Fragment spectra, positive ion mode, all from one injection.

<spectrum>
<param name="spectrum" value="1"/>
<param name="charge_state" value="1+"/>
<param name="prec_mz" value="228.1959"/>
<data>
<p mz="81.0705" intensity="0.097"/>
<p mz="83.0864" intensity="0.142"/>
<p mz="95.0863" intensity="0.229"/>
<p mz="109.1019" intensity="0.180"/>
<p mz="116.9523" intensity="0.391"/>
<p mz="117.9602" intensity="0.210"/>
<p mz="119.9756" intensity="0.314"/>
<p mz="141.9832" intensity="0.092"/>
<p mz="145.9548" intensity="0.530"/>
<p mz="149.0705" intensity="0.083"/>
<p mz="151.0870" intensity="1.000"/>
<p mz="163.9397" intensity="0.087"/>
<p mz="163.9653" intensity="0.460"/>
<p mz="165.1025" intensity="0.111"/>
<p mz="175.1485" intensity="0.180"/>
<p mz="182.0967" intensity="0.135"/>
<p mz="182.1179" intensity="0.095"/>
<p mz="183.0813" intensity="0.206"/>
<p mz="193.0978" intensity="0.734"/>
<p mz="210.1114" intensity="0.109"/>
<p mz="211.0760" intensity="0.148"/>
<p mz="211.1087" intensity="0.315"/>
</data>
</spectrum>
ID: Best ion formula, uncertain: C13H26NO2+. Much of the strong signal is not assigned to this ion. Elutes at 13.4 min.

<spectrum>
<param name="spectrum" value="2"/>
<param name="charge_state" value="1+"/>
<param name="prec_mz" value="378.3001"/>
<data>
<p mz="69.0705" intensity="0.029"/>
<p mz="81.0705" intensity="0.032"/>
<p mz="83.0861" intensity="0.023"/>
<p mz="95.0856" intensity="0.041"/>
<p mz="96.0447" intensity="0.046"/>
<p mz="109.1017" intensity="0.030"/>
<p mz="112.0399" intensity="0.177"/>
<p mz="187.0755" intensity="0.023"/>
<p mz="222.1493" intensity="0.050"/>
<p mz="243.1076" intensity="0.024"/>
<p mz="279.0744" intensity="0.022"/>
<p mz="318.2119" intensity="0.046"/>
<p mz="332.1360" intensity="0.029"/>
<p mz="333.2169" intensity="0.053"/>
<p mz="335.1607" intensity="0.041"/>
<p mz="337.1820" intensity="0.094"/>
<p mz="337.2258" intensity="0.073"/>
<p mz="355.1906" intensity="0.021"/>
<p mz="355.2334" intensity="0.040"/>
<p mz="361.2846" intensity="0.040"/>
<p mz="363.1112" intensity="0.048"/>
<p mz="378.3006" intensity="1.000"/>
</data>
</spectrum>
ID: Best ion formula, uncertain: C23H40NO3+. Elutes at 13.4 min.

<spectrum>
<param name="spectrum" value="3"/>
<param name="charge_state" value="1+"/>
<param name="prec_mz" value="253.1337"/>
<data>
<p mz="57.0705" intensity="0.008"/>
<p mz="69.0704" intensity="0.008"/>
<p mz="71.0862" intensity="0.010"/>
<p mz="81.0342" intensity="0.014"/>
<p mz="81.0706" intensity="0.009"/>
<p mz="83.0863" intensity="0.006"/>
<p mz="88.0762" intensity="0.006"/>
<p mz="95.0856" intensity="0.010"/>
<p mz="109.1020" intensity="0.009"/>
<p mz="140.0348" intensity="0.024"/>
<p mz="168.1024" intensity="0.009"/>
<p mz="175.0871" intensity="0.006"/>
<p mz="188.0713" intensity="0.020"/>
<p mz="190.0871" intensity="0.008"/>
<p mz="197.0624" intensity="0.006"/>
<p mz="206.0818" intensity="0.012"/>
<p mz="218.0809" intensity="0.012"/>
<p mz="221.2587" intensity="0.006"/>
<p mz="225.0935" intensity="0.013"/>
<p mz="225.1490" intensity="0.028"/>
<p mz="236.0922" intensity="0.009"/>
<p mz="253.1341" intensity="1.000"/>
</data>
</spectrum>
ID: Losses from the precursor: C6H6 to 175.0871. Fragments with one fitting formula: 109.1020 C8H13+, 95.0856 C7H11+, 88.0762 C4H10NO+, 83.0863 C6H11+, 81.0706 C6H9+, 81.0342 C5H5O+, 71.0862 C5H11+, 69.0704 C5H9+, 57.0705 C4H9+. Formula: undetermined. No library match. Elutes at 13.4 min.

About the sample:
Source given for the study: cereal vinegar sediment (food)
Mass spectrometer: Q Exactive HF-X
Method: positive mode, HSS T3, Q Exactive HF-X
Material: cereal vinegar sediment
Extract: 80% methanol
Dataset: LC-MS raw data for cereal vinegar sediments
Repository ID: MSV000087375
